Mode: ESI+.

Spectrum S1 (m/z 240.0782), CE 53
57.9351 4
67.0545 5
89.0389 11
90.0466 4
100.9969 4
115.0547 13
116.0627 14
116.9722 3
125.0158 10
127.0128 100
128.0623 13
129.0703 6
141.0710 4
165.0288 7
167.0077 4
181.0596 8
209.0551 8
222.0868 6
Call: The ion is C12H15ClNO2+. A better scan would help confirm this. Some main peaks are unassigned, so the spectrum may be mixed. The spectrum may be mixed. RT 14.2 min.

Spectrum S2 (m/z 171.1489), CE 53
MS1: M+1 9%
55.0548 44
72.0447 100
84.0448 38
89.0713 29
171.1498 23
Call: Ion C9H19N2O+, likely [M+H]+ of C9H18N2O; structure open. Likely class: Organic carbonic acids and derivatives. Estimated probability 0.88. RT 14.2 min.
Candidates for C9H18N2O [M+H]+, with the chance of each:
1-Cyclohexyl-3-ethylurea, CCNC(=O)NC1CCCCC1 (0.12)
3-Cyclohexyl-1,1-dimethylurea, CN(C)C(=O)NC1CCCCC1 (0.08)
not listed (0.80)
Peak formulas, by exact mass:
171.1498 C9H19N2O+ precursor
89.0713 C3H9N2O+ (loss of C6H10)
84.0448 C4H6NO+ (loss of C5H13N)
72.0447 C3H6NO+ (loss of C6H13N)
55.0548 C4H7+

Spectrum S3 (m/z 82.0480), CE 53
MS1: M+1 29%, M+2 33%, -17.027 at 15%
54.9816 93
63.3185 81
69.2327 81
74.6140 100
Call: The ion is C4H5N2+. What was isolated is the M+1 isotope of that ion. RT 14.2 min.

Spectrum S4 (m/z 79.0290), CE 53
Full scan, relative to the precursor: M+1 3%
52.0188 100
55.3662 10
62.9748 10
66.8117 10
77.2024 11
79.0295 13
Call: Ion C4H3N2+, likely [M+H]+ of C4H2N2; structure open. Estimated probability 0.75. RT 14.2 min.
Candidates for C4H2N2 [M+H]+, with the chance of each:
fumaronitrile, N#CC=CC#N (0.30)
not listed (0.70)
Peak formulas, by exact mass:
79.0295 C4H3N2+ precursor
52.0188 C3H2N+ (loss of HCN)

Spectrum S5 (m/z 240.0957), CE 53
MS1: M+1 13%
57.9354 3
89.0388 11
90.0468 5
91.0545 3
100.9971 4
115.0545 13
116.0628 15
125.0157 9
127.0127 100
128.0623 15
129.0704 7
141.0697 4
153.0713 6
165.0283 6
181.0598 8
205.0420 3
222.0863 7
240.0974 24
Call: The ion is C13H17ClNO+. What was isolated is the M+2 isotope of that ion. RT 14.1 min.

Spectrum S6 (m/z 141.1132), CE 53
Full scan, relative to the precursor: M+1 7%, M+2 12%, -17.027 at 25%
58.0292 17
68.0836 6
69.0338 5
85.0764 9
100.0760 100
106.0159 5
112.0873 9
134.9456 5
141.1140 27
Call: The ion is C6H13N4+. Some main peaks are unassigned, so the spectrum may be mixed. RT 14.1 min.

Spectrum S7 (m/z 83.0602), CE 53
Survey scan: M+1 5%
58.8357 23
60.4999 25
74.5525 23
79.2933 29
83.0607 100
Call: The ion is C4H7N2+. A better scan would help confirm this. RT 14.1 min.

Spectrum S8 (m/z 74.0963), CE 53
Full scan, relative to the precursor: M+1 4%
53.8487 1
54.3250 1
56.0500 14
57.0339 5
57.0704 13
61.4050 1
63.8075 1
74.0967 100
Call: The ion is C4H12N+. RT 14.2 min.

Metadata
Species: Rattus norvegicus
Acquired on: Thermo Q Exactive Orbitrap
Sample: time: 3 weeks treatment; material: serum; health: control (group housed); treatment: vehicle (saline); group: Control; chromatography: HILIC; SeQuant ZIC-HILIC (150 x 2.1mm,5um)
Data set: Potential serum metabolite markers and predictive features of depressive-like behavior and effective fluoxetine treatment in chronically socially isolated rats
